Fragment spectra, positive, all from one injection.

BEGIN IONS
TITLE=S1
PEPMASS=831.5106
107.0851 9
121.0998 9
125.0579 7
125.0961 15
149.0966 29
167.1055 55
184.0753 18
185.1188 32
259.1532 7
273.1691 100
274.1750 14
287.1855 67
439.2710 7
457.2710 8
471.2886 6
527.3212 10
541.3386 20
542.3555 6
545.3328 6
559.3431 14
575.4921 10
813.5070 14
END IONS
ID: Small ions: 149.0966 C10H13O+, 125.0961 C8H13O+, 107.0851 C8H11+. Retention time: 698 s.

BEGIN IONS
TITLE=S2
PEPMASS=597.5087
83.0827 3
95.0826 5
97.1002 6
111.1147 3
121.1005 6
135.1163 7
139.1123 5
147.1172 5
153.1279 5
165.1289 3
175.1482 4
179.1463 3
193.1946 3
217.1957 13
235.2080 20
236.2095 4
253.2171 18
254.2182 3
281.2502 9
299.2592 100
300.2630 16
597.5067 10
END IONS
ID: Tentative composition C36H69O6+. Retention time: 699 s.

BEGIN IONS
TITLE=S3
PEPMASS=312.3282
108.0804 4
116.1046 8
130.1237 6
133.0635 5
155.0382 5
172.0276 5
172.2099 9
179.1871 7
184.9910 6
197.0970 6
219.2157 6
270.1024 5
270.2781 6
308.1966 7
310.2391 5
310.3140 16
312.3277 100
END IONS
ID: Tentative composition C20H42NO+. A better scan would help confirm this. Retention time: 701 s.

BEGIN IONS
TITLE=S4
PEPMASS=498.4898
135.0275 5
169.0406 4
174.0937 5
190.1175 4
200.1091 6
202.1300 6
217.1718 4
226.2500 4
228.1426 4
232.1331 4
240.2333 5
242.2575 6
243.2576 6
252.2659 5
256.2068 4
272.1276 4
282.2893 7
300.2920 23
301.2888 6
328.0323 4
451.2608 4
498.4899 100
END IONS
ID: Tentative composition C31H64NO3+. A better scan would help confirm this. Retention time: 704 s.

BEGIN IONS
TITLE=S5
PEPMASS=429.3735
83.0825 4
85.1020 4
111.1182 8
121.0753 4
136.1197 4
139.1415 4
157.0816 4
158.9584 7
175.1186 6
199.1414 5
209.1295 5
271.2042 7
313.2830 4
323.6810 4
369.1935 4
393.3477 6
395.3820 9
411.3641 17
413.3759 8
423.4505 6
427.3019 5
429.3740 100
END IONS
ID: Ion formula C29H49O2+; adduct and structure open. Retention time: 706 s.

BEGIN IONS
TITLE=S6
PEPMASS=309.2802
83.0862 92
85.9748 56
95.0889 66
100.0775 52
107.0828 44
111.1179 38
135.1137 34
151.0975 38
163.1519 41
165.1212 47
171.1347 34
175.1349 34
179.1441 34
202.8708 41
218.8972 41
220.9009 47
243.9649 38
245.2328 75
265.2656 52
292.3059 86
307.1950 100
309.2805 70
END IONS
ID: Tentative composition C20H37O2+. Some main peaks are unassigned, so the spectrum may be mixed. Retention time: 707 s.

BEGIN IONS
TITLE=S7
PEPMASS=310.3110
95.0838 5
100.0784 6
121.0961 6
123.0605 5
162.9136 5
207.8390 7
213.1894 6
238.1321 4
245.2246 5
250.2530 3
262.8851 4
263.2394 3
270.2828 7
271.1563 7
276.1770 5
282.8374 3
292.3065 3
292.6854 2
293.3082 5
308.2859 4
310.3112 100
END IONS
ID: Tentative composition C20H40NO+. A better scan would help confirm this. Retention time: 711 s.

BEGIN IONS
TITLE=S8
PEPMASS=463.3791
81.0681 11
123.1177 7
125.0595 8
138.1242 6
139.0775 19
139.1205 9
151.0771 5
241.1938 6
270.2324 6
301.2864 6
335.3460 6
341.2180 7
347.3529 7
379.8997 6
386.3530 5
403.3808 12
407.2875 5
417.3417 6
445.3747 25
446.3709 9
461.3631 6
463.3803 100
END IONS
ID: Tentative composition C29H51O4+. A better scan would help confirm this. Retention time: 714 s.

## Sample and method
Organism or sample type: Mus musculus
MS platform: maXis
Preparation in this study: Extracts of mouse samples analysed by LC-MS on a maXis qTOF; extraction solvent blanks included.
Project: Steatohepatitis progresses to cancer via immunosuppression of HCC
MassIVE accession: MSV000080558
